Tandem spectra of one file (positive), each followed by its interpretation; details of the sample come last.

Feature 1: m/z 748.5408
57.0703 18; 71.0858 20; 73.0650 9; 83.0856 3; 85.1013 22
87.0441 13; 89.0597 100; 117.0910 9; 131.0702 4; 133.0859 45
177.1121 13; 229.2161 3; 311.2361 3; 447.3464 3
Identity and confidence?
Tentatively CCCCCCCCCCOCCOCCOCCOCCOCCOCCOCCOCCOCCOCCOCCOCCOCCO or a related isomer (C36H74O14, [M+NH4]+). Retention time: 6.2 min.
Ranked candidates for C36H74O14 [M+NH4]+: CCCCCCCCCCOCCOCCOCCOCCOCCOCCOCCOCCOCCOCCOCCOCCOCCO: 0.60; other: 0.40
Peaks: 177.1121 C8H17O4+; 133.0859 C6H13O3+; 117.0910 C6H13O2+; 89.0597 C4H9O2+; 87.0441 C4H7O2+; 85.1013 C6H13+; 73.0650 C4H9O+; 71.0858 C5H11+; 57.0703 C4H9+

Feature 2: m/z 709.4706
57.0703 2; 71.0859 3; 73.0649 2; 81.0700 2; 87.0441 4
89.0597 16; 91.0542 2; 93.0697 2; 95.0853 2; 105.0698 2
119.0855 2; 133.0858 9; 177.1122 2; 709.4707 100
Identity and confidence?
Ion C34H70NaO13+, likely [M+Na]+ of C34H70O13; structure open. Another ion of the same compound would help confirm this. Retention time: 6.2 min.
Peaks: 709.4707 C34H70NaO13+ (precursor); 177.1122 C8H17O4+; 133.0858 C6H13O3+; 119.0855 C9H11+; 105.0698 C8H9+; 95.0853 C7H11+; 93.0697 C7H9+; 91.0542 C7H7+; 89.0597 C4H9O2+; 87.0441 C4H7O2+; 81.0700 C6H9+; 73.0649 C4H9O+; 71.0859 C5H11+; 57.0703 C4H9+

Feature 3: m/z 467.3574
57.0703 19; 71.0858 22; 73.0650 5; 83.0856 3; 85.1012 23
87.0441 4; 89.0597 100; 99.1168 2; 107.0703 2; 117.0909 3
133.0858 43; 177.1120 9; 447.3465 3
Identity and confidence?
Tentatively CCCCCCCCCCOCCOCCOCCOCCOCCOCCOCCO or a related isomer (C24H50O8, [M+H]+). Retention time: 6.2 min.
Ranked candidates for C24H50O8 [M+H]+: CCCCCCCCCCOCCOCCOCCOCCOCCOCCOCCO: 0.56; other: 0.44
Peaks: 177.1120 C8H17O4+; 133.0858 C6H13O3+; 89.0597 C4H9O2+; 85.1012 C6H13+; 73.0650 C4H9O+; 71.0858 C5H11+; 57.0703 C4H9+

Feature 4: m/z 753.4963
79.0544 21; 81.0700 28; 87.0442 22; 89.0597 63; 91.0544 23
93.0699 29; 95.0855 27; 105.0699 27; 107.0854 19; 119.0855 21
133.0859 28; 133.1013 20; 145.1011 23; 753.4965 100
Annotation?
Tentatively CCCCCCCCCCOCCOCCOCCOCCOCCOCCOCCOCCOCCOCCOCCOCCOCCO or a related isomer (C36H74O14, [M+Na]+). Likely class: Organooxygen compounds. Another ion of the same compound would help confirm this. Retention time: 6.2 min.
Peaks: 753.4965 C36H74NaO14+ (precursor); 145.1011 C11H13+; 133.1013 C10H13+; 133.0859 C6H13O3+; 119.0855 C9H11+; 107.0854 C8H11+; 105.0699 C8H9+; 95.0855 C7H11+; 93.0699 C7H9+; 91.0544 C7H7+; 89.0597 C4H9O2+; 87.0442 C4H7O2+; 81.0700 C6H9+; 79.0544 C6H7+

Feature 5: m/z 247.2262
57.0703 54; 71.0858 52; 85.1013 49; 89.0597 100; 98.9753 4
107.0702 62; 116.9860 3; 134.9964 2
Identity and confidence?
Tentatively 2-(2-decoxyethoxy)ethanol, CCCCCCCCCCOCCOCCO or a related isomer (C14H30O3, [M+H]+). Likely class: Organooxygen compounds. Retention time: 6.2 min.
Ranked candidates for C14H30O3 [M+H]+: 2-(2-decoxyethoxy)ethanol, CCCCCCCCCCOCCOCCO: 0.69; other: 0.31
Peaks: 107.0702 C4H11O3+; 85.1013 C6H13+; 71.0858 C5H11+; 57.0703 C4H9+

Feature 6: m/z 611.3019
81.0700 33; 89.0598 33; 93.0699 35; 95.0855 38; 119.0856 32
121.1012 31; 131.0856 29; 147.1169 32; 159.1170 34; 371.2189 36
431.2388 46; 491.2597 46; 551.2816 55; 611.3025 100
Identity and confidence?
Neutral losses: C2H4O2 to 551.2816, C6H12O6 to 431.2388. Small ions: 159.1170 C12H15+, 147.1169 C11H15+, 131.0856 C10H11+, 119.0856 C9H11+, 95.0855 C7H11+, 93.0699 C7H9+, 89.0598 C4H9O2+, 81.0700 C6H9+. Commonly read as 89.0598 (polyethylene glycol unit), though other structures fit. Candidate ion formulas, none certain: C26H47N2O14+, score 0.32. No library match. Retention time: 6.2 min.

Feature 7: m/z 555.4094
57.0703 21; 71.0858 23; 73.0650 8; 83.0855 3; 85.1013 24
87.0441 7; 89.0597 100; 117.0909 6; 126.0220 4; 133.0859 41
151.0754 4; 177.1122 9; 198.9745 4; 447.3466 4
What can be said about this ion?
Tentatively CCCCCCCCCCOCCOCCOCCOCCOCCOCCOCCOCCOCCO or a related isomer (C28H58O10, [M+H]+). Retention time: 6.2 min.
Ranked candidates for C28H58O10 [M+H]+: CCCCCCCCCCOCCOCCOCCOCCOCCOCCOCCOCCOCCO: 0.52; CC(C)CCCCCCCOCCOCCOCCOCCOCCOCCOCCOCCOCCO: 0.06; other: 0.42
Peaks: 177.1122 C8H17O4+; 151.0754 C9H11O2+; 133.0859 C6H13O3+; 117.0909 C6H13O2+; 89.0597 C4H9O2+; 87.0441 C4H7O2+; 85.1013 C6H13+; 73.0650 C4H9O+; 71.0858 C5H11+; 57.0703 C4H9+

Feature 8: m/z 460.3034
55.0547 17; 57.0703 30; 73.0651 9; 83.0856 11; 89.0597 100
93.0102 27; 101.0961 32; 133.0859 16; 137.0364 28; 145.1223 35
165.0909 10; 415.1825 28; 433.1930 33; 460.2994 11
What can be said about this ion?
Small ions: 145.1223 C8H17O2+, 133.0859 C6H13O3+, 101.0961 C6H13O+, 89.0597 C4H9O2+, 83.0856 C6H11+, 73.0651 C4H9O+, 57.0703 C4H9+, 55.0547 C4H7+. Commonly read as 133.0859 (polyethylene glycol unit), 89.0597 (polyethylene glycol unit), though other structures fit. No formula scored well. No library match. Retention time: 6.2 min.

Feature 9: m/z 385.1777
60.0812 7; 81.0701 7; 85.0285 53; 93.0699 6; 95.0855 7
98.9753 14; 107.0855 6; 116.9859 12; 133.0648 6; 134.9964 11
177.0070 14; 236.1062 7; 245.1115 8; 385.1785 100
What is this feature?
Ion formula probably C21H30KO4+. A better scan would help confirm this. Retention time: 6.2 min.
Peaks: 385.1785 C21H30KO4+ (precursor); 133.0648 C9H9O+; 107.0855 C8H11+; 95.0855 C7H11+; 93.0699 C7H9+; 85.0285 C4H5O2+; 81.0701 C6H9+

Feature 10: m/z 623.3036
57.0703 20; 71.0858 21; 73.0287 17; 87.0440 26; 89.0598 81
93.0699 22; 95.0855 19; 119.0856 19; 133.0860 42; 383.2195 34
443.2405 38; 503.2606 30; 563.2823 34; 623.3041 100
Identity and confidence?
Neutral losses: C2H4O2 to 563.2823, C6H12O6 to 443.2405. Small ions: 133.0860 C6H13O3+, 119.0856 C9H11+, 95.0855 C7H11+, 93.0699 C7H9+, 89.0598 C4H9O2+, 87.0440 C4H7O2+, 73.0287 C3H5O2+, 71.0858 C5H11+, 57.0703 C4H9+. Commonly read as 133.0860 (polyethylene glycol unit), 89.0598 (polyethylene glycol unit), though other structures fit. No formula scored well. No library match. Retention time: 6.2 min.

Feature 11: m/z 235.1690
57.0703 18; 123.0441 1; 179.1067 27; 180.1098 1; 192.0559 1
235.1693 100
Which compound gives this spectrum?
[M+H]+ of C15H22O2, probably 3,5-Ditert-butyl-4-hydroxybenzaldehyde, CC(C)(C)c1cc(C=O)cc(C(C)(C)C)c1O. Retention time: 6.2 min.
Ranked candidates for C15H22O2 [M+H]+: 3,5-Ditert-butyl-4-hydroxybenzaldehyde, CC(C)(C)c1cc(C=O)cc(C(C)(C)C)c1O: 0.88; 3,5-Di-tert-butylsalicylaldehyde, CC(C)(C)c1cc(C=O)c(O)c(C(C)(C)C)c1: 0.06; other: 0.06
Peaks: 235.1693 C15H23O2+ (precursor); 179.1067 C11H15O2+ (*c1cc(C=O)cc(C(C)(C)C)c1O); 123.0441 C7H7O2+; 57.0703 C4H9+ (*C(C)(C)C)

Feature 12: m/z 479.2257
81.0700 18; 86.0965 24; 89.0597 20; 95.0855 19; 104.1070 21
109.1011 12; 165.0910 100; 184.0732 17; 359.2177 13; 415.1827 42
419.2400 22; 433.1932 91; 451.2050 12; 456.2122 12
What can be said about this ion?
Small ions: 109.1011 C8H13+, 104.1070 C5H14NO+, 95.0855 C7H11+, 89.0597 C4H9O2+, 86.0965 C5H12N+, 81.0700 C6H9+. Commonly read as 104.1070 (choline), 89.0597 (polyethylene glycol unit), though other structures fit. No formula scored well. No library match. Retention time: 6.2 min.

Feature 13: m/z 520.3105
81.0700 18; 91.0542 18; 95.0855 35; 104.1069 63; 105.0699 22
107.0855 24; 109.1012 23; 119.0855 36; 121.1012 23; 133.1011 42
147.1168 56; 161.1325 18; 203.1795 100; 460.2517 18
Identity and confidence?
Candidate ion formulas, none certain: C25H46NO10+, score 0.69. Assuming C25H46NO10+: main product ions: 203.1795 C15H23+, 161.1325 C12H17+, 147.1168 C11H15+, 133.1011 C10H13+, 119.0855 C9H11+, 109.1012 C8H13+, 107.0855 C8H11+, 105.0699 C8H9+, 95.0855 C7H11+, 91.0542 C7H7+, 81.0700 C6H9+. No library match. Retention time: 6.2 min.

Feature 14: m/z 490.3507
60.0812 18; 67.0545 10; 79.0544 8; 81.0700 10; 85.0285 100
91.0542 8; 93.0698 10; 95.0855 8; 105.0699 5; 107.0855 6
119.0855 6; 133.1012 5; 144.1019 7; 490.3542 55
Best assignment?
A weak lead: CAR 22:5;O, C29H47NO5, [M+H]+. Retention time: 6.2 min.
Peaks: 490.3542 C29H48NO5+ (precursor); 144.1019 C7H14NO2+; 133.1012 C10H13+; 119.0855 C9H11+; 107.0855 C8H11+; 105.0699 C8H9+; 95.0855 C7H11+; 93.0698 C7H9+; 91.0542 C7H7+; 85.0285 C4H5O2+; 81.0700 C6H9+; 79.0544 C6H7+; 67.0545 C5H7+; 60.0812 C3H10N+

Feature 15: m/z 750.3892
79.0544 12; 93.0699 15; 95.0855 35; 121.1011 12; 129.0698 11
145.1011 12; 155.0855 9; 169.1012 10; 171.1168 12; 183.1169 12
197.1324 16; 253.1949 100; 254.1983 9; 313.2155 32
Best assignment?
Candidate ion formulas, none certain: C35H60NO16+, score 0.59. If right, neutral C35H56O16, [M+NH4]+. Assuming C35H60NO16+: fragment formulas: 313.2155 C21H29O2+, 253.1949 C19H25+, 197.1324 C15H17+, 183.1169 C14H15+, 171.1168 C13H15+, 169.1012 C13H13+, 155.0855 C12H11+, 145.1011 C11H13+, 129.0698 C10H9+, 95.0855 C7H11+, 93.0699 C7H9+, 79.0544 C6H7+. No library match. Retention time: 6.3 min.

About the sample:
Source: Homo sapiens
Mass spectrometer: Q Exactive
Study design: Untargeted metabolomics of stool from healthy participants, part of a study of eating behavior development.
Material: stool
Extract: ethanol-water (9:1)
Clinical group: healthy
Method: C18 RP-UHPLC, Q Exactive, positive mode
Study: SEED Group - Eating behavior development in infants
